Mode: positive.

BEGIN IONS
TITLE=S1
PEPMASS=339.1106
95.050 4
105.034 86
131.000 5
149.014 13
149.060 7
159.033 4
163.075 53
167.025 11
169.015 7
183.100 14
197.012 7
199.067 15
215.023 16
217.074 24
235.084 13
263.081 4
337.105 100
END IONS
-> Tentatively Diethylene glycol dibenzoate, O=C(OCCOCCOC(=O)c1ccccc1)c1ccccc1 (C18H18O5, [M+Na]+). What was isolated is the M+2 isotope of that ion. Retention time: 1.0 min.

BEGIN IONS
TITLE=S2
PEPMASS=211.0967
84.961 6
95.049 13 C6H7O+
105.033 100 C7H5O+ benzoyl
106.039 7
149.059 48 C9H9O2+
150.064 4
END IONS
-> Likely 2-(2-Hydroxyethoxy)ethyl benzoate, O=C(OCCOCCO)c1ccccc1 (C11H14O4, [M+H]+). Likely class: Benzene and substituted derivatives. Retention time: 1.3 min.
Candidates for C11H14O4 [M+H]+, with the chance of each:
2-(2-Hydroxyethoxy)ethyl benzoate, O=C(OCCOCCO)c1ccccc1: 0.75
other: 0.25

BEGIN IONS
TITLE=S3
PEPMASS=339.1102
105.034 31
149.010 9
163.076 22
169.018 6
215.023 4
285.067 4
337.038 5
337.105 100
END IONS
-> Tentatively Diethylene glycol dibenzoate, O=C(OCCOCCOC(=O)c1ccccc1)c1ccccc1 (C18H18O5, [M+Na]+). What was isolated is the M+2 isotope of that ion. Retention time: 1.6 min.

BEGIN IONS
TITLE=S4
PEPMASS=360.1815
105.034 74 C7H5O+
106.038 5
163.076 100 C10H11O2+
164.080 15
END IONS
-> Tentatively Di(propylene glycol) dibenzoate, CC(COCC(C)OC(=O)c1ccccc1)OC(=O)c1ccccc1 (C20H22O5, [M+NH4]+). Likely class: Benzene and substituted derivatives. Retention time: 1.7 min.
Candidates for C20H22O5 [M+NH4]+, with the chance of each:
Di(propylene glycol) dibenzoate, CC(COCC(C)OC(=O)c1ccccc1)OC(=O)c1ccccc1: 0.63
2-(2-benzoyloxypropoxy)propyl benzoate, CC(COC(=O)c1ccccc1)OCC(C)OC(=O)c1ccccc1: 0.14
2-(1-benzoyloxypropan-2-yloxy)propyl benzoate, CC(COC(=O)c1ccccc1)OC(C)COC(=O)c1ccccc1: 0.06
3-(3-benzoyloxypropoxy)propyl benzoate, O=C(OCCCOCCCOC(=O)c1ccccc1)c1ccccc1: 0.04
other: 0.13

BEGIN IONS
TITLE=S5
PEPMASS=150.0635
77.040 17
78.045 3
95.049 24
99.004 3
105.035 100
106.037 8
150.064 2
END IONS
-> Ion formula C9H9O2+; adduct and structure open. What was isolated is the M+1 isotope of that ion. Retention time: 1.7 min.

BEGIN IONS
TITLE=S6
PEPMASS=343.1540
77.042 3
105.034 100 C7H5O+
163.075 89 C10H11O2+
164.077 13
283.023 3
END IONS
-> Tentatively Di(propylene glycol) dibenzoate, CC(COCC(C)OC(=O)c1ccccc1)OC(=O)c1ccccc1 (C20H22O5, [M+H]+). Likely class: Benzene and substituted derivatives. Retention time: 1.7 min.
Candidates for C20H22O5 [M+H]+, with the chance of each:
Di(propylene glycol) dibenzoate, CC(COCC(C)OC(=O)c1ccccc1)OC(=O)c1ccccc1: 0.61
2-(2-benzoyloxypropoxy)propyl benzoate, CC(COC(=O)c1ccccc1)OCC(C)OC(=O)c1ccccc1: 0.11
3-(3-benzoyloxypropoxy)propyl benzoate, O=C(OCCCOCCCOC(=O)c1ccccc1)c1ccccc1: 0.10
2-(1-benzoyloxypropan-2-yloxy)propyl benzoate, CC(COC(=O)c1ccccc1)OC(C)COC(=O)c1ccccc1: 0.09
other: 0.09

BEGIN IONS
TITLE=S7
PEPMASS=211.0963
77.042 6
84.962 5
95.049 11 C6H7O+
105.034 100 C7H5O+ benzoyl
106.037 8
149.060 57 C9H9O2+
END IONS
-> Likely 2-(2-Hydroxyethoxy)ethyl benzoate, O=C(OCCOCCO)c1ccccc1 (C11H14O4, [M+H]+). Retention time: 1.9 min.
Candidates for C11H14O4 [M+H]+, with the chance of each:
2-(2-Hydroxyethoxy)ethyl benzoate, O=C(OCCOCCO)c1ccccc1: 0.75
other: 0.25

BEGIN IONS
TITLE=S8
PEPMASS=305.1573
105.035 5 C7H5O+
137.061 16 C8H9O2+
149.015 5
305.158 100 precursor
END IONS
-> Likely Hexaethylene glycol, OCCOCCOCCOCCOCCOCCO (C12H26O7, [M+Na]+). This ion alone may not settle the call. Retention time: 2.1 min.

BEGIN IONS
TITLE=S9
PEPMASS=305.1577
137.060 17 C8H9O2+
197.010 6
305.158 100 precursor
END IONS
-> Likely Hexaethylene glycol, OCCOCCOCCOCCOCCOCCO (C12H26O7, [M+Na]+). This ion alone may not settle the call. Retention time: 2.1 min.

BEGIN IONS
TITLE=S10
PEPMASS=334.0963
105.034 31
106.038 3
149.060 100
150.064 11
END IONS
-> No confident formula. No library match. Retention time: 2.1 min.

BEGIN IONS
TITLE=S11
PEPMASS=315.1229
105.034 40 C7H5O+
106.037 3
149.060 100 C9H9O2+
150.063 12
END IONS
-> Tentatively Diethylene glycol dibenzoate, O=C(OCCOCCOC(=O)c1ccccc1)c1ccccc1 (C18H18O5, [M+H]+). Retention time: 2.2 min.
Candidates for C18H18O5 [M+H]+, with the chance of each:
Diethylene glycol dibenzoate, O=C(OCCOCCOC(=O)c1ccccc1)c1ccccc1: 0.56
other: 0.44

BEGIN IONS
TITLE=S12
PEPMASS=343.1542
105.034 95 C7H5O+
106.037 8
149.062 3
153.054 6 C8H9O3+
154.063 6
163.076 100 C10H11O2+
164.078 9
185.080 13 C9H13O4+
215.026 3
END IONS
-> Tentatively Di(propylene glycol) dibenzoate, CC(COCC(C)OC(=O)c1ccccc1)OC(=O)c1ccccc1 (C20H22O5, [M+H]+). Likely class: Benzene and substituted derivatives. Retention time: 2.2 min.
Candidates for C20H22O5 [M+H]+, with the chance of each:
Di(propylene glycol) dibenzoate, CC(COCC(C)OC(=O)c1ccccc1)OC(=O)c1ccccc1: 0.60
2-(2-benzoyloxypropoxy)propyl benzoate, CC(COC(=O)c1ccccc1)OCC(C)OC(=O)c1ccccc1: 0.11
3-(3-benzoyloxypropoxy)propyl benzoate, O=C(OCCCOCCCOC(=O)c1ccccc1)c1ccccc1: 0.10
2-(1-benzoyloxypropan-2-yloxy)propyl benzoate, CC(COC(=O)c1ccccc1)OC(C)COC(=O)c1ccccc1: 0.09
other: 0.10

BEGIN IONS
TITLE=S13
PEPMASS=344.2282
89.060 20 C4H9O2+
105.034 100 C7H5O+
106.037 7
133.087 17 C6H13O3+
149.061 4 C9H9O2+
163.076 84 C10H11O2+
164.078 9
165.086 3
215.020 2
285.062 3
327.195 3
END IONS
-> Likely heptaethylene glycol, OCCOCCOCCOCCOCCOCCOCCO (C14H30O8, [M+NH4]+). Likely class: Organooxygen compounds. Retention time: 2.6 min.
Candidates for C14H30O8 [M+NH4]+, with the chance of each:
heptaethylene glycol, OCCOCCOCCOCCOCCOCCOCCO: 0.86
other: 0.14

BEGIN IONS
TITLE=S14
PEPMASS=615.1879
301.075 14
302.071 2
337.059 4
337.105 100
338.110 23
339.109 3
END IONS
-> Formula candidates: C34H31O11+ (100% of fragment height); C27H35O16+ (100% of fragment height). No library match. Retention time: 2.6 min.

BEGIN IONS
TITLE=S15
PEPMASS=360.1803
105.035 88 C7H5O+
106.036 5
149.061 5 C9H9O2+
163.076 100 C10H11O2+
164.078 12
END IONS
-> Tentatively Di(propylene glycol) dibenzoate, CC(COCC(C)OC(=O)c1ccccc1)OC(=O)c1ccccc1 (C20H22O5, [M+NH4]+). Retention time: 2.7 min.
Candidates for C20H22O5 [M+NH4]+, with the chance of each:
Di(propylene glycol) dibenzoate, CC(COCC(C)OC(=O)c1ccccc1)OC(=O)c1ccccc1: 0.63
2-(2-benzoyloxypropoxy)propyl benzoate, CC(COC(=O)c1ccccc1)OCC(C)OC(=O)c1ccccc1: 0.14
2-(1-benzoyloxypropan-2-yloxy)propyl benzoate, CC(COC(=O)c1ccccc1)OC(C)COC(=O)c1ccccc1: 0.06
3-(3-benzoyloxypropoxy)propyl benzoate, O=C(OCCCOCCCOC(=O)c1ccccc1)c1ccccc1: 0.04
other: 0.13

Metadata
Organism or sample type: Homo sapiens
Acquired on: maXis
Preparation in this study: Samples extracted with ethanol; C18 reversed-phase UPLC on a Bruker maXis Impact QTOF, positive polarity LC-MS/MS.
Method: C18 RP-UPLC maXis Impact positive mode
Material: feces
Clinical group: healthy late preterm infant
Tags: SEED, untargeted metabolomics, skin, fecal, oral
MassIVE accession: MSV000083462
